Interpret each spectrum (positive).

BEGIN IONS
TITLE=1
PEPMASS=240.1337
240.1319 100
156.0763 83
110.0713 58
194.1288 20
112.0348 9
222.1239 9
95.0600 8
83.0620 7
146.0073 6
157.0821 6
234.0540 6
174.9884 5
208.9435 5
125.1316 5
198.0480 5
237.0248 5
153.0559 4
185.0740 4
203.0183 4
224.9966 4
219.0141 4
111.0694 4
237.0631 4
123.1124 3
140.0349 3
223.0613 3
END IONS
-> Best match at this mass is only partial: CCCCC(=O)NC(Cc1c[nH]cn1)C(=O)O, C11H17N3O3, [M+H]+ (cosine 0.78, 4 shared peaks). Tentative formulas, best first: C11H18N3O3+ (score 0.89, explains 51%). Top candidate: [M+H]+ of C11H17N3O3. Under C11H18N3O3+: fragments: 222.1239 C11H16N3O2+, 194.1288 C10H16N3O+, 156.0763 C6H10N3O2+, 153.0559 C8H9O3+, 125.1316 C9H17+, 110.0713 C5H8N3+, 95.0600 C5H7N2+. Neutral losses: H2O to 222.1239, CH2O2 to 194.1288. Retention 0.6 min.

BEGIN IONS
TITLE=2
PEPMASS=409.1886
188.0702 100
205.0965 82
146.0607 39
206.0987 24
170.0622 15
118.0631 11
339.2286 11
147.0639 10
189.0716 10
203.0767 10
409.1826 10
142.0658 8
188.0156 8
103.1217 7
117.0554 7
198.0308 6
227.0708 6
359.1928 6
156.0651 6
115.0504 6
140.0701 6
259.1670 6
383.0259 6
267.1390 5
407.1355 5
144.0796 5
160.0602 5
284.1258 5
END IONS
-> Ion formula probably C22H25N4O4+. (p = 0.80). Retention 0.9 min.
Peak formulas, by exact mass: m/z 103.1217 C5H15N2+; m/z 115.0504 C4H7N2O2+; m/z 117.0554 C5H9O3+; m/z 140.0701 C7H10NO2+; m/z 142.0658 C10H8N+; m/z 144.0796 C10H10N+; m/z 146.0607 C9H8NO+; m/z 156.0651 C7H10NO3+; m/z 160.0602 C6H10NO4+; m/z 188.0702 C11H10NO2+; m/z 203.0767 C6H11N4O4+; m/z 205.0965 C11H13N2O2+; m/z 227.0708 C14H11O3+; m/z 267.1390 C18H19O2+; m/z 409.1826 C22H25N4O4+ precursor

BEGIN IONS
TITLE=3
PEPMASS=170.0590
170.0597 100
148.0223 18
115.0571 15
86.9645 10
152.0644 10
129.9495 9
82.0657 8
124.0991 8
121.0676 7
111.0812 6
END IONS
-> Composition C11H8NO+; not identified further. This scan alone may not settle the call. Retention 0.9 min.

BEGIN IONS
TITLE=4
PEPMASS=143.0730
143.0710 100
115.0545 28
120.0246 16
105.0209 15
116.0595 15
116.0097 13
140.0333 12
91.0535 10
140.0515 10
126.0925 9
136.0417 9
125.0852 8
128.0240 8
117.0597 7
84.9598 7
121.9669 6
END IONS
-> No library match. Formula: undetermined. Fragments with one fitting formula: 115.0545 C9H7+. Retention 1.0 min.

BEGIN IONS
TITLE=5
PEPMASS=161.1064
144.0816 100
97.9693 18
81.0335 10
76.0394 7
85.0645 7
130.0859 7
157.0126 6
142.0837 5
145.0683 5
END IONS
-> Ion formula probably C10H13N2+. This scan alone may not settle the call. (p = 0.61). Retention 1.2 min.
Peak formulas, by exact mass: m/z 144.0816 C10H10N+ (loss of NH3)
Ranked candidates for C10H12N2 [M+H]+: Tryptamine, NCCc1c[nH]c2ccccc12 (0.37); none of these (0.63)

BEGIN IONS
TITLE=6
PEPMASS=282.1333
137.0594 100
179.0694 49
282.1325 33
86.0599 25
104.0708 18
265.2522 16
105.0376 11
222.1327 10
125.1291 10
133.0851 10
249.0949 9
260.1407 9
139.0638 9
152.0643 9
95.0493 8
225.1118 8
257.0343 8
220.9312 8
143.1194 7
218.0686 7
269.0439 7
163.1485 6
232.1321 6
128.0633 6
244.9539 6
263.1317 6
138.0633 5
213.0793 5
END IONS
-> Likely formula C14H19NO5 ([M+H]+, ion C14H20NO5+). (p = 0.81). Retention 2.2 min.
Peak formulas, by exact mass: m/z 86.0599 C4H8NO+; m/z 95.0493 C6H7O+; m/z 104.0708 C4H10NO2+; m/z 133.0851 C6H13O3+; m/z 137.0594 C8H9O2+; m/z 163.1485 C12H19+; m/z 179.0694 C10H11O3+; m/z 225.1118 C12H17O4+ (loss of C2H3NO); m/z 282.1325 C14H20NO5+ precursor
Ranked candidates for C14H19NO5 [M+H]+: COc1cc(CCC(=O)NCCCC(=O)O)ccc1O (0.22); methyl 2-[3-(2,4-dihydroxyphenyl)butanoylamino]propanoate, COC(=O)C(C)NC(=O)CC(C)c1ccc(O)cc1O (0.04); COc1cc(CNC(=O)CCCCC(=O)O)ccc1O (in silico) (0.03); none of these (0.71)

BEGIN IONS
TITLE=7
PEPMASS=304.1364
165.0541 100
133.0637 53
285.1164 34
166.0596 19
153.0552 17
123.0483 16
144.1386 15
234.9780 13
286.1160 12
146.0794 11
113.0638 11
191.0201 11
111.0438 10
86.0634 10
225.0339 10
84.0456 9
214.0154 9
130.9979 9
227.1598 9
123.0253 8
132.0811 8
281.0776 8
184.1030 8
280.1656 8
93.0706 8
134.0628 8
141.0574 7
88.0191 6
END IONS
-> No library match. Tentative formulas, best first: C17H19FNO3+ (score 0.13, explains 59%). Fragments with one fitting formula: 132.0811 C9H10N+, 93.0706 C7H9+, 84.0456 C4H6NO+. Retention 2.3 min.

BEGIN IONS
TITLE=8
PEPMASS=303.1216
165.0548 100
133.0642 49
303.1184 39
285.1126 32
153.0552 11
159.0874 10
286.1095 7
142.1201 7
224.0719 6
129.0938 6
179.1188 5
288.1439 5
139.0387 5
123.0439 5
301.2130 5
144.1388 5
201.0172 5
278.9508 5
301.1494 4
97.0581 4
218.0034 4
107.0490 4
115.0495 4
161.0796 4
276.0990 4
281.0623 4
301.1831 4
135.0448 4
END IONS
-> Ion formula probably C17H19O5+. (p = 0.55). Retention 2.3 min.
Peak formulas, by exact mass: m/z 107.0490 C7H7O+; m/z 123.0439 C7H7O2+; m/z 133.0642 C9H9O+; m/z 139.0387 C7H7O3+; m/z 153.0552 C8H9O3+; m/z 161.0796 C7H13O4+; m/z 165.0548 C9H9O3+; m/z 285.1126 C17H17O4+ (loss of H2O)

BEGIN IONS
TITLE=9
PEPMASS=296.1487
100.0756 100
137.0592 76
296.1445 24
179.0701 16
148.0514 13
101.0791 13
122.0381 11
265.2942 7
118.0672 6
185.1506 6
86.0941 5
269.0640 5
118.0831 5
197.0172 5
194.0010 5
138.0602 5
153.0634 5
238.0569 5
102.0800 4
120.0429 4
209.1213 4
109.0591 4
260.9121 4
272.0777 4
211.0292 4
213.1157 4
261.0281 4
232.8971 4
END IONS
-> Likely formula C15H21NO5 ([M+H]+, ion C15H22NO5+). (p = 0.80). Retention 2.5 min.
Peak formulas, by exact mass: m/z 100.0756 C5H10NO+; m/z 137.0592 C8H9O2+; m/z 179.0701 C10H11O3+

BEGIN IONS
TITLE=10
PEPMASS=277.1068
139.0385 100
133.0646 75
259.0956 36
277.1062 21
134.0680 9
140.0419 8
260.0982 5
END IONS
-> [M+H]+ of C15H16O5; best candidate, uncertain: Oc1cccc(CC(O)Cc2c(O)cc(O)cc2O)c1. (p = 0.68). Retention 2.6 min.
Peak formulas, by exact mass: m/z 133.0646 C9H9O+; m/z 139.0385 C7H7O3+; m/z 259.0956 C15H15O4+ (loss of H2O); m/z 277.1062 C15H17O5+ precursor
Ranked candidates for C15H16O5 [M+H]+: Oc1cccc(CC(O)Cc2c(O)cc(O)cc2O)c1 (0.68); OC1=CCC(C2Oc3cc(O)cc(O)c3CC2O)C=C1 (0.08); none of these (0.24)

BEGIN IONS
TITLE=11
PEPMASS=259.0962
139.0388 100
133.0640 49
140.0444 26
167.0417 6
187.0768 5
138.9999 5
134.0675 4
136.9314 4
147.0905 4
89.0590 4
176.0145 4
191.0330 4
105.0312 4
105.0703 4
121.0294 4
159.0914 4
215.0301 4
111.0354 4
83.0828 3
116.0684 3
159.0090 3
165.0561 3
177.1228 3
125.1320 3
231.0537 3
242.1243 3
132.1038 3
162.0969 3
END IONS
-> Likely formula C15H14O4 ([M+H]+, ion C15H15O4+). (p = 0.79). Retention 2.6 min.
Peak formulas, by exact mass: m/z 133.0640 C9H9O+; m/z 139.0388 C7H7O3+; m/z 187.0768 C12H11O2+ (loss of C3H4O2); m/z 191.0330 C10H7O4+ (loss of C5H8)
Ranked candidates for C15H14O4 [M+H]+: Apigeniflavan, Oc1ccc(C2CCc3c(O)cc(O)cc3O2)cc1 (0.22); 3-(3-hydroxyphenyl)-3,4-dihydro-2H-chromene-5,7-diol, Oc1cccc(C2COc3cc(O)cc(O)c3C2)c1 (0.03); none of these (0.75)

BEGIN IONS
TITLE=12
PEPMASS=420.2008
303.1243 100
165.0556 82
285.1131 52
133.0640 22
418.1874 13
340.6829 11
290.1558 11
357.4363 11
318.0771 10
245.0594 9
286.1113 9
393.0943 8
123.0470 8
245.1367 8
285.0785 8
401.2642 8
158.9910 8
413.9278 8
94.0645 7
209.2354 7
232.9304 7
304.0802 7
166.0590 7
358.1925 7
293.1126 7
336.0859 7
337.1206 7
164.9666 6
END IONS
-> Ion formula probably C22H30NO7+. (p = 0.80). Retention 2.8 min.
Peak formulas, by exact mass: m/z 94.0645 C6H8N+; m/z 133.0640 C9H9O+; m/z 165.0556 C9H9O3+; m/z 245.1367 C12H21O5+; m/z 285.1131 C17H17O4+; m/z 290.1558 C20H20NO+; m/z 303.1243 C17H19O5+; m/z 304.0802 C15H14NO6+

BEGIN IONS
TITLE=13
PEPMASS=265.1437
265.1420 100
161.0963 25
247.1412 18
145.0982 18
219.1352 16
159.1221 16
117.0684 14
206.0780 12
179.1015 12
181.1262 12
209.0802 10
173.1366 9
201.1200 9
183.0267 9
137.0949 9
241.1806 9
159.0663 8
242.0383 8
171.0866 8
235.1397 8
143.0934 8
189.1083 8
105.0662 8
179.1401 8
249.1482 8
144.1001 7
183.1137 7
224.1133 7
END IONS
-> Composition C15H21O4+; not identified further. Retention 3.4 min.

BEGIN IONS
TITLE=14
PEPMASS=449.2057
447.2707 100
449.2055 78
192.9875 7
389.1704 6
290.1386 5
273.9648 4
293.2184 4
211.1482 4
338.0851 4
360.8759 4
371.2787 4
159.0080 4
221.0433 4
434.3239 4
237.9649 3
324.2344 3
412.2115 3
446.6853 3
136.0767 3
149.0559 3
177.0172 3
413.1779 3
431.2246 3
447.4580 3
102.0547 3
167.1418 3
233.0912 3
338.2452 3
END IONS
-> Ion formula probably C24H30N2NaO5+. Another ion of the same compound would help confirm this. Much of the strong signal is not assigned to this ion. Retention 3.6 min.

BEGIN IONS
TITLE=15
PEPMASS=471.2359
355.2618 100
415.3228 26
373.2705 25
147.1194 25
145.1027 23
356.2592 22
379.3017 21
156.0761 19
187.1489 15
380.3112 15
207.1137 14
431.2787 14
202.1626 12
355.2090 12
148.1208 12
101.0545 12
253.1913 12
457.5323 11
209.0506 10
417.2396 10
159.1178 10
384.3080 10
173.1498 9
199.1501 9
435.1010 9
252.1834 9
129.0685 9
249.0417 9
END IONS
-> Ion formula probably C25H36NaO7+. Retention 4.0 min.

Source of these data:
Source: Homo sapiens
Instrument: impact
Study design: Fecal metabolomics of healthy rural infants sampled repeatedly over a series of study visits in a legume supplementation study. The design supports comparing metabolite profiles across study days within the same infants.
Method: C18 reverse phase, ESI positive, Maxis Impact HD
Time: day 2
Clinical group: healthy
Extract: ethanol-water (9:1)
Material: feces
Project: Malawi Legume Study
Repository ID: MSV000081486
